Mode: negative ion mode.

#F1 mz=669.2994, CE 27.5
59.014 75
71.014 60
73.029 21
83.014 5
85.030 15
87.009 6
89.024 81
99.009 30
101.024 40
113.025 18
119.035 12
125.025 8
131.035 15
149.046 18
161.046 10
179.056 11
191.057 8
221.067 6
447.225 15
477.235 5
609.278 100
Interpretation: Neutral losses: C2H4O2 to 609.278. Low-mass fragments fit 161.046 C6H9O5-, 149.046 C5H9O5-, 131.035 C5H7O4-, 125.025 C6H5O3-, 119.035 C4H7O4-, 113.025 C5H5O3-, 101.024 C4H5O3-, 99.009 C4H3O3-, 89.024 C3H5O3-, 87.009 C3H3O3-, 85.030 C4H5O2-, 73.029 C3H5O2-, 71.014 C3H3O2-, 59.014 C2H3O2-. Candidate ion formulas, none certain: C29H49O17- (score 0.49, explains 100%).

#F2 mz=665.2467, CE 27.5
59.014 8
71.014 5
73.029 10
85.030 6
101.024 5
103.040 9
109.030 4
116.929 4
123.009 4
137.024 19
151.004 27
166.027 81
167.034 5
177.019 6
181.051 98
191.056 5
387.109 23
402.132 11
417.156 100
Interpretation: Low-mass fragments fit 103.040 C4H7O3-, 85.030 C4H5O2-, 73.029 C3H5O2-, 59.014 C2H3O2-. Candidate ion formulas, none certain: C32H41O15- (score 0.38, explains 95%).

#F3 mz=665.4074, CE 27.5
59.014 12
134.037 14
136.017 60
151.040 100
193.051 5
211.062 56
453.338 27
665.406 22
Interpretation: Low-mass fragments fit 59.014 C2H3O2-. Candidate ion formulas, none certain: C40H57O8- (score 0.21, explains 92%).

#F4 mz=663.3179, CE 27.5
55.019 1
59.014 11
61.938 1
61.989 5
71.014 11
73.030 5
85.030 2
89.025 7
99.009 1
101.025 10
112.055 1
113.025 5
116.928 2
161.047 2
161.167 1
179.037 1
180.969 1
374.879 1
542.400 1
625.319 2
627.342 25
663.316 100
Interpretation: Neutral losses: HCl to 627.342. Low-mass fragments fit 113.025 C5H5O3-, 101.025 C4H5O3-, 99.009 C4H3O3-, 89.025 C3H5O3-, 85.030 C4H5O2-, 73.030 C3H5O2-, 71.014 C3H3O2-, 59.014 C2H3O2-.

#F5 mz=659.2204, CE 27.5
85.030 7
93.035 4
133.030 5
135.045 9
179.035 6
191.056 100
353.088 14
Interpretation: Candidate ion formulas, none certain: C29H39O17- (score 0.59, explains 100%). Assuming C29H39O17-: peaks explained: 353.088 C16H17O9-, 191.056 C7H11O6-, 179.035 C9H7O4-, 135.045 C8H7O2-, 133.030 C8H5O2-, 85.030 C4H5O2-.

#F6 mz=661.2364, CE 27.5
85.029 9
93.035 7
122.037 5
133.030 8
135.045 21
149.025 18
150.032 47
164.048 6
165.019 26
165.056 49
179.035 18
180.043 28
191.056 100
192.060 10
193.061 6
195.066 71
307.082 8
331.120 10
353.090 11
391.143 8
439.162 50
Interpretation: Low-mass fragments fit 93.035 C6H5O-, 85.029 C4H5O2-. Candidate ion formulas, none certain: C30H37N4O13- (score 0.11, explains 94%).

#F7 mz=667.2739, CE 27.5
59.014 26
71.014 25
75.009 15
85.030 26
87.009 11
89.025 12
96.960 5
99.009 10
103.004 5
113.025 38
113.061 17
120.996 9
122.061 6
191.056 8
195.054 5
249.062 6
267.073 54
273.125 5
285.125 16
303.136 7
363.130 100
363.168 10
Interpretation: Low-mass fragments fit 122.061 C7H8NO-, 113.061 C6H9O2-, 113.025 C5H5O3-, 99.009 C4H3O3-, 89.025 C3H5O3-, 87.009 C3H3O3-, 85.030 C4H5O2-, 75.009 C2H3O3-, 71.014 C3H3O2-, 59.014 C2H3O2-.

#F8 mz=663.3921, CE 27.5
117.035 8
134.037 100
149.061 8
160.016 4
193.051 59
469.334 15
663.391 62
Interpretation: Ion C40H55O8-, likely [M-H]- of C40H56O8; structure open. Likely class: Prenol lipids. Confidence 0.89.
Assigned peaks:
  m/z 117.035 C8H5O-
  m/z 134.037 C8H6O2-•
  m/z 149.061 C9H9O2-
  m/z 193.051 C10H9O4-
  m/z 469.334 C30H45O4-
  m/z 663.391 C40H55O8- precursor

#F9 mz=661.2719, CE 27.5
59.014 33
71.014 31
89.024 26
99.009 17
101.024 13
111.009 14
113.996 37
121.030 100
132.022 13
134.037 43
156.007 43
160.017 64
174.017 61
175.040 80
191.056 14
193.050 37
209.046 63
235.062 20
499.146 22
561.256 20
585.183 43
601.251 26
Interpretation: Neutral losses: C2H4O2 to 601.251. Candidate ion formulas, none certain: C30H45O16- (score 0.78, explains 95%). Assuming C30H45O16-: assigned ions: 601.251 C28H41O14-, 561.256 C26H41O13-, 499.146 C22H27O13-, 235.062 C12H11O5-, 209.046 C10H9O5-, 193.050 C10H9O4-, 191.056 C7H11O6-, 175.040 C10H7O3-, 121.030 C7H5O2-, 111.009 C5H3O3-, 101.024 C4H5O3-, 99.009 C4H3O3-, 89.024 C3H5O3-, 71.014 C3H3O2-, 59.014 C2H3O2-.

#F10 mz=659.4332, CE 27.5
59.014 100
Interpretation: Low-mass fragments fit 59.014 C2H3O2-. Candidate ion formulas, none certain: C42H59O6- (score 0.09, explains 64%).

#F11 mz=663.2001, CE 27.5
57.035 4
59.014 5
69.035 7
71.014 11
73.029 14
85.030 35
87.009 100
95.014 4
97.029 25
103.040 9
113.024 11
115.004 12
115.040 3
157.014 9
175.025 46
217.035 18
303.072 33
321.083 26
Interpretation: Tentative composition C24H39O21-. Confidence 0.81.
Assigned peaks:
  m/z 57.035 C3H5O-
  m/z 59.014 C2H3O2-
  m/z 69.035 C4H5O-
  m/z 71.014 C3H3O2-
  m/z 73.029 C3H5O2-
  m/z 85.030 C4H5O2-
  m/z 87.009 C3H3O3-
  m/z 95.014 C5H3O2-
  m/z 97.029 C5H5O2-
  m/z 103.040 C4H7O3-
  m/z 113.024 C5H5O3-
  m/z 115.004 C4H3O4-
  m/z 157.014 C6H5O5-
  m/z 175.025 C6H7O6-
  m/z 217.035 C8H9O7-
  m/z 303.072 C12H15O9-
  m/z 321.083 C12H17O10-

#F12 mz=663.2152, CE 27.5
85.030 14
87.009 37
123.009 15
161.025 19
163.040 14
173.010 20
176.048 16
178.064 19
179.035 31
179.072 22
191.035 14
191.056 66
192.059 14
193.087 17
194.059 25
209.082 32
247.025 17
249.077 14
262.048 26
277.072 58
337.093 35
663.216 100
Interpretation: Candidate ion formulas, none certain: C28H39O18- (score 0.60, explains 96%). If right, neutral C28H40O18, [M-H]-. Assuming C28H39O18-: fragments: 337.093 C16H17O8-, 277.072 C14H13O6-, 249.077 C13H13O5-, 247.025 C12H7O6-, 209.082 C11H13O4-, 193.087 C11H13O3-, 191.056 C7H11O6-, 191.035 C10H7O4-, 179.072 C10H11O3-, 179.035 C9H7O4-, 173.010 C6H5O6-, 163.040 C9H7O3-, 161.025 C9H5O3-, 87.009 C3H3O3-, 85.030 C4H5O2-.

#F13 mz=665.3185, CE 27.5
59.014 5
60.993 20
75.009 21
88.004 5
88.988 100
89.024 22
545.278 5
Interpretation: Candidate ion formulas, none certain: C34H49O13- (score 0.69, explains 90%). If right, neutral C34H50O13, [M-H]-. Assuming C34H49O13-: fragment formulas: 545.278 C30H41O9-, 89.024 C3H5O3-, 88.988 C2HO4-, 75.009 C2H3O3-, 60.993 CHO3-, 59.014 C2H3O2-.

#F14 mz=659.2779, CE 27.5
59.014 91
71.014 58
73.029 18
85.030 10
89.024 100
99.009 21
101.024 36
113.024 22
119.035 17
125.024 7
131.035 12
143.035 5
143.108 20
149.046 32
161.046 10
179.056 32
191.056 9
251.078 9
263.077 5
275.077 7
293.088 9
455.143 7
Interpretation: Low-mass fragments fit 161.046 C6H9O5-, 149.046 C5H9O5-, 143.108 C8H15O2-, 131.035 C5H7O4-, 125.024 C6H5O3-, 119.035 C4H7O4-, 113.024 C5H5O3-, 101.024 C4H5O3-, 99.009 C4H3O3-, 89.024 C3H5O3-, 85.030 C4H5O2-, 73.029 C3H5O2-, 71.014 C3H3O2-, 59.014 C2H3O2-. Candidate ion formulas, none certain: C27H47O18- (score 0.45, explains 97%); C28H43N4O14- (score 0.10, explains 100%).

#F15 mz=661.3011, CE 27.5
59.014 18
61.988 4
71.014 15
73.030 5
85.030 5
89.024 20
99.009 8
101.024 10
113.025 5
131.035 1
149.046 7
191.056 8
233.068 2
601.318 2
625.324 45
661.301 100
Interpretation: Tentative composition C32H50ClO12-. Confidence 0.51.
Assigned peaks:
  m/z 59.014 C2H3O2-
  m/z 71.014 C3H3O2-
  m/z 73.030 C3H5O2-
  m/z 85.030 C4H5O2-
  m/z 89.024 C3H5O3-
  m/z 99.009 C4H3O3-
  m/z 101.024 C4H5O3-
  m/z 113.025 C5H5O3-
  m/z 149.046 C5H9O5-
  m/z 191.056 C7H11O6-
  m/z 625.324 C32H49O12-
  m/z 661.301 C32H50ClO12- precursor

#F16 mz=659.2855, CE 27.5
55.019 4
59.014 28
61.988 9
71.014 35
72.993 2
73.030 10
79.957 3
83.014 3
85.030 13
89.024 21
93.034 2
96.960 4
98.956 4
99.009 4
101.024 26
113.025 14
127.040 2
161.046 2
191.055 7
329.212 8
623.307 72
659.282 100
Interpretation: Low-mass fragments fit 113.025 C5H5O3-, 101.024 C4H5O3-, 99.009 C4H3O3-, 89.024 C3H5O3-, 85.030 C4H5O2-, 73.030 C3H5O2-, 71.014 C3H3O2-, 59.014 C2H3O2-.

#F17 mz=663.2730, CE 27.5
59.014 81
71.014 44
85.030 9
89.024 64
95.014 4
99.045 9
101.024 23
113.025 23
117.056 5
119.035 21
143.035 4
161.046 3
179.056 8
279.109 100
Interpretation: Low-mass fragments fit 119.035 C4H7O4-, 113.025 C5H5O3-, 101.024 C4H5O3-, 99.045 C5H7O2-, 89.024 C3H5O3-, 85.030 C4H5O2-, 71.014 C3H3O2-, 59.014 C2H3O2-. Candidate ion formulas, none certain: C37H44O9P- (score 0.46, explains 98%); C27H43N4O15- (score 0.26, explains 98%).

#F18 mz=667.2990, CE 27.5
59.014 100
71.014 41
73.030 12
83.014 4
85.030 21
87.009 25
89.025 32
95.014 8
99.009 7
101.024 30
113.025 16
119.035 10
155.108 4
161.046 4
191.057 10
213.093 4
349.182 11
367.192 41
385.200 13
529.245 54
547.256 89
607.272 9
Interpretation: Low-mass fragments fit 119.035 C4H7O4-, 113.025 C5H5O3-, 101.024 C4H5O3-, 99.009 C4H3O3-, 95.014 C5H3O2-, 89.025 C3H5O3-, 87.009 C3H3O3-, 85.030 C4H5O2-, 73.030 C3H5O2-, 71.014 C3H3O2-, 59.014 C2H3O2-. Candidate ion formulas, none certain: C33H47O14- (score 0.22, explains 93%).

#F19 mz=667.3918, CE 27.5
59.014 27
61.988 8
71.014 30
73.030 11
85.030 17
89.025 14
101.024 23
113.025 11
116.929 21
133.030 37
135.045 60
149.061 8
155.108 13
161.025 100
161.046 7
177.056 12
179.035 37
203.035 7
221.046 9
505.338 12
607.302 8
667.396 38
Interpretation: Neutral losses: C6H10O5 to 505.338. Low-mass fragments fit 161.046 C6H9O5-, 155.108 C9H15O2-, 113.025 C5H5O3-, 101.024 C4H5O3-, 89.025 C3H5O3-, 85.030 C4H5O2-, 73.030 C3H5O2-, 71.014 C3H3O2-, 59.014 C2H3O2-.

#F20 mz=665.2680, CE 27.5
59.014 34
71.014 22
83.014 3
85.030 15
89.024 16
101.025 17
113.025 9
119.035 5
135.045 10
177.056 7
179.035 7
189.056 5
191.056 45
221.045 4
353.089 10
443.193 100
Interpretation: Low-mass fragments fit 119.035 C4H7O4-, 113.025 C5H5O3-, 101.025 C4H5O3-, 89.024 C3H5O3-, 85.030 C4H5O2-, 71.014 C3H3O2-, 59.014 C2H3O2-. Candidate ion formulas, none certain: C29H45O17- (score 0.49, explains 100%). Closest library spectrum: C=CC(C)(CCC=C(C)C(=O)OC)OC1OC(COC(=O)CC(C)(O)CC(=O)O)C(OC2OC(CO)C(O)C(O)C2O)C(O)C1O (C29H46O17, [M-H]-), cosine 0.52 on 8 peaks; too weak to name it.

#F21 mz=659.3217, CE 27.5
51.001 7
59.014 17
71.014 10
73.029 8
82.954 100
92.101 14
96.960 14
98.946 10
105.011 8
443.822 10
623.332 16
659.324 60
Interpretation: Low-mass fragments fit 73.029 C3H5O2-, 71.014 C3H3O2-, 59.014 C2H3O2-.

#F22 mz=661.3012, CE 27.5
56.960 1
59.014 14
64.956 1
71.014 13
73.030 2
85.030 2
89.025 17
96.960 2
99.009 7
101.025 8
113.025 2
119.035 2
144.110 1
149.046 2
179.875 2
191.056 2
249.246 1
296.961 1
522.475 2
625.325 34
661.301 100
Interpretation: Tentative composition C32H50ClO12-. Confidence 0.51.
Assigned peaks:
  m/z 59.014 C2H3O2-
  m/z 71.014 C3H3O2-
  m/z 73.030 C3H5O2-
  m/z 85.030 C4H5O2-
  m/z 89.025 C3H5O3-
  m/z 99.009 C4H3O3-
  m/z 101.025 C4H5O3-
  m/z 113.025 C5H5O3-
  m/z 119.035 C4H7O4-
  m/z 149.046 C5H9O5-
  m/z 191.056 C7H11O6-
  m/z 625.325 C32H49O12-
  m/z 661.301 C32H50ClO12- precursor

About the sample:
Organism listed for the study: Crataegus pinnatifida
MS platform: Q Exactive
Study: Reference metabolome of Crataegus pinnatifida, several tissues, redundant spectra removed
